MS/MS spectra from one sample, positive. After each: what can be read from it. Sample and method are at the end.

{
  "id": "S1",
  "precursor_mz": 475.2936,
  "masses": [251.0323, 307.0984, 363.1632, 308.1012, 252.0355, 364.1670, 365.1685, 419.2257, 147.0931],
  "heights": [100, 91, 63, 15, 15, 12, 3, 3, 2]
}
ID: Ion formula probably C26H35N8O+. Another ion of the same compound would help confirm this. Much of the strong signal is not assigned to this ion. Retention 5.6 min.

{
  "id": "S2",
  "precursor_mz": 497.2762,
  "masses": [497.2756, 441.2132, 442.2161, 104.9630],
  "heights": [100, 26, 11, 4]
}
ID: Ion formula probably C26H34N8NaO+. A better scan would help confirm this. Retention 5.6 min.
Peak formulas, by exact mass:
  497.2756 = C26H34N8NaO+ precursor
  441.2132 = C22H26N8NaO+ loss of C4H8

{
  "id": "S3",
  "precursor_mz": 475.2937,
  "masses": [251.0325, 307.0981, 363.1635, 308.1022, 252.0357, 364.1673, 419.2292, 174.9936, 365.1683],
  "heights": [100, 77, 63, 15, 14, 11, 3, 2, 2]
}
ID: Ion formula probably C26H35N8O+. Another ion of the same compound would help confirm this. Much of the strong signal is not assigned to this ion. Retention 5.6 min.

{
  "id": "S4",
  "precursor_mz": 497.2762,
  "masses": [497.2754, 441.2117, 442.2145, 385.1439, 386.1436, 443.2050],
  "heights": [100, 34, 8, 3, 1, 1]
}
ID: Ion formula probably C26H34N8NaO+. A better scan would help confirm this. Retention 5.7 min.
Peak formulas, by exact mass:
  497.2754 = C26H34N8NaO+ precursor
  441.2117 = C22H26N8NaO+ loss of C4H8

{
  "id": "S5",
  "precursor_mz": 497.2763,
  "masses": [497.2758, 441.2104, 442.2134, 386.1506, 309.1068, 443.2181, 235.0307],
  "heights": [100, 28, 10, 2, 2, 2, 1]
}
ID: Ion formula probably C26H34N8NaO+. A better scan would help confirm this. Retention 5.7 min.

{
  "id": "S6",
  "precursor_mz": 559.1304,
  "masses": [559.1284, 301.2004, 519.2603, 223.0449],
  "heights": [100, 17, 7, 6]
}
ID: Ion formula probably C26H25ClN6NaO3S+. A better scan would help confirm this. Retention 6.2 min.

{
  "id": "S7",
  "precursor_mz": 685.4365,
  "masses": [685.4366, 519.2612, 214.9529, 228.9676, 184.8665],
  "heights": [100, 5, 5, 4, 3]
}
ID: Ion formula probably C42H63NaO4P+. A better scan would help confirm this. Retention 6.4 min.

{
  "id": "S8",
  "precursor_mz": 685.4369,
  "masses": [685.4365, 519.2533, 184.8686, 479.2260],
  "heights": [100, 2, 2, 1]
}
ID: Ion formula probably C42H63NaO4P+. A better scan would help confirm this. Retention 6.6 min.

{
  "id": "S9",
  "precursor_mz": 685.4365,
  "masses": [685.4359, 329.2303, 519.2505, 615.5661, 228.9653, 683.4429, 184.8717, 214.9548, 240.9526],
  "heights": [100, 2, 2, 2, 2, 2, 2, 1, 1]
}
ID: Ion formula probably C42H63NaO4P+. A better scan would help confirm this. Retention 6.6 min.

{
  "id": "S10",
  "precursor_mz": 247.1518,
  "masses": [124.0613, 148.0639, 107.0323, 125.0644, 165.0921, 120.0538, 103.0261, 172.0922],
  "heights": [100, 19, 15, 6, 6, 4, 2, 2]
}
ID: Not annotated. Retention 6.6 min.

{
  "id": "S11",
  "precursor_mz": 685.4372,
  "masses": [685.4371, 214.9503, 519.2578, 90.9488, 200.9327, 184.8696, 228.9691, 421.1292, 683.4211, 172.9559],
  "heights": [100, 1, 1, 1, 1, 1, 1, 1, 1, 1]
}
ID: Composition C42H63NaO4P+; not identified further. Another ion of the same compound would help confirm this. Retention 6.9 min.

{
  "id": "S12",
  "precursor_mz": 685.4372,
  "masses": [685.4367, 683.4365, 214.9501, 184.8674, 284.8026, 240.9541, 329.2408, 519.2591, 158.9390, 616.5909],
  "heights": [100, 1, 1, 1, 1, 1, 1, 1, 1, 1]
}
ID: Composition C42H63NaO4P+; not identified further. Another ion of the same compound would help confirm this. Retention 7.0 min.

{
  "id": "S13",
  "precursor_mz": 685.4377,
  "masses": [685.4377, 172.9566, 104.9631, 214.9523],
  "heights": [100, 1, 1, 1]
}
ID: Ion formula probably C42H63NaO4P+. Another ion of the same compound would help confirm this. Retention 7.5 min.

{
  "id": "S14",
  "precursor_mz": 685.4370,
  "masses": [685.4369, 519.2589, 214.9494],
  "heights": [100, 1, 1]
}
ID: Ion formula probably C42H63NaO4P+. Another ion of the same compound would help confirm this. Retention 7.6 min.

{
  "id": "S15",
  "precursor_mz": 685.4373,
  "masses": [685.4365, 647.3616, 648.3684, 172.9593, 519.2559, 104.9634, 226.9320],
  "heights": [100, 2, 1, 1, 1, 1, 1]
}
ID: Composition C42H63NaO4P+; not identified further. Another ion of the same compound would help confirm this. Retention 7.7 min.

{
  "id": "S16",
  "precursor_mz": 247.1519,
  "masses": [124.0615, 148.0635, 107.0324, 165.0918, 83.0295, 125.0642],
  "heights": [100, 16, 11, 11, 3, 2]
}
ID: No annotation. Retention 7.9 min.

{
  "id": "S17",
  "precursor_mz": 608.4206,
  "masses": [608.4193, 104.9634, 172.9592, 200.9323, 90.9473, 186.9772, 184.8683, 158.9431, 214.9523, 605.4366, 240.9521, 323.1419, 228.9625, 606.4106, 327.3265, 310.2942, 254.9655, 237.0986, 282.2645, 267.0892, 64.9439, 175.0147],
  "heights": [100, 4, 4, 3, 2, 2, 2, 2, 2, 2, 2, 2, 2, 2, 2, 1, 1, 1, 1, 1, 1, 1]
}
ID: Ion formula probably C31H64NO6P2+. A better scan would help confirm this. Retention 7.9 min.

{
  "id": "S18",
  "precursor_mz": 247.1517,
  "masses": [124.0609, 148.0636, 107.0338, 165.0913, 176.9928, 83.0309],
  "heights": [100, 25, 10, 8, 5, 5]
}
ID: No annotation. Retention 8.6 min.

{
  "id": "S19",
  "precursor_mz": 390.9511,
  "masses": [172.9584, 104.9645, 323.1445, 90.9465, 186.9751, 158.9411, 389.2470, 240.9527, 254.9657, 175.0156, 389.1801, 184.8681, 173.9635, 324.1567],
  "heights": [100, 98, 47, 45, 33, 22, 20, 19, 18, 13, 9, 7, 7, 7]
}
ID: Likely inorganic or metal-containing ion. Retention 9.0 min.

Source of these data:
Species named by the depositors: Skin microbe isolates
Acquired on: impact HD
Medium: TSB
Material: culture extract of skin isolate
Extract: SPE HLB, 100% MeOH elution
Setting: human skin isolate
Project: Human Skin Microbiome Isolates
